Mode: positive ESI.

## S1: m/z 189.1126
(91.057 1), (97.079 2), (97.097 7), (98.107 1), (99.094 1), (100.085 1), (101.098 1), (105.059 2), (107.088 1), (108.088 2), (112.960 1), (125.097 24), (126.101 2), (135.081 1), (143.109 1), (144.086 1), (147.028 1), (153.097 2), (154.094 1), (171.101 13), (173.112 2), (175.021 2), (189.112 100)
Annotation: [M+H]+ of C9H16O4; best candidate, uncertain: Azelaic acid, O=C(O)CCCCCCCC(=O)O. This scan alone may not settle the call. RT 3.1 min.
Possible structures for C9H16O4 [M+H]+ (probability): Azelaic acid, O=C(O)CCCCCCCC(=O)O 0.66; other 0.34
Annotated peaks: 125.097 C8H13O+ (CH2O2 + H2O lost); 135.081 C9H11O+ (3 H2O lost); 171.101 C9H15O3+ (H2O lost); 189.112 C9H17O4+ precursor

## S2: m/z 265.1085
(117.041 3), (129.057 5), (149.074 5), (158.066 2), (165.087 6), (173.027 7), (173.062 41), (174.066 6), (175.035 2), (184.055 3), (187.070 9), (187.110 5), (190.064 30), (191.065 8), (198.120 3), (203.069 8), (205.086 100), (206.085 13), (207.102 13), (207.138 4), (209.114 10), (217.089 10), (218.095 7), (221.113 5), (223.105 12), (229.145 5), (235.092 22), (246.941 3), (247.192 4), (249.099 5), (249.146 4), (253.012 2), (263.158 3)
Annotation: Composition C14H17O5+; not identified further. This scan alone may not settle the call. RT 3.1 min.
Annotated peaks: 187.110 C13H15O+ (CH2O4 lost); 203.069 C12H11O3+ (C2H6O2 lost); 205.086 C12H13O3+ (C2H4O2 lost); 207.102 C12H15O3+ (C2H2O2 lost)

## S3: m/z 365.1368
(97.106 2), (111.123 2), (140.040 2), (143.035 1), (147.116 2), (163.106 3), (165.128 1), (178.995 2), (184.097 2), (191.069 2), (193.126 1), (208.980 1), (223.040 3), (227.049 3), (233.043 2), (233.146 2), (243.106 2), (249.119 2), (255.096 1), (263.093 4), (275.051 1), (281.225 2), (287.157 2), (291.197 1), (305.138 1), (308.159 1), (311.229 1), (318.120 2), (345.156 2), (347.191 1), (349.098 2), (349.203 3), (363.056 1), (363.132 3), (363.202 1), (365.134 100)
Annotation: Best ion formula, uncertain: C20H22NaO5+. This ion alone may not settle the call. RT 3.1 min.

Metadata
Source given for the study: environmental samples
Acquired on: maXis
Setting: temperate forest facility
Treatment: cadaver decomposition
Method: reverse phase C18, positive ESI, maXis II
Material: soil swab near human cadaver
Study: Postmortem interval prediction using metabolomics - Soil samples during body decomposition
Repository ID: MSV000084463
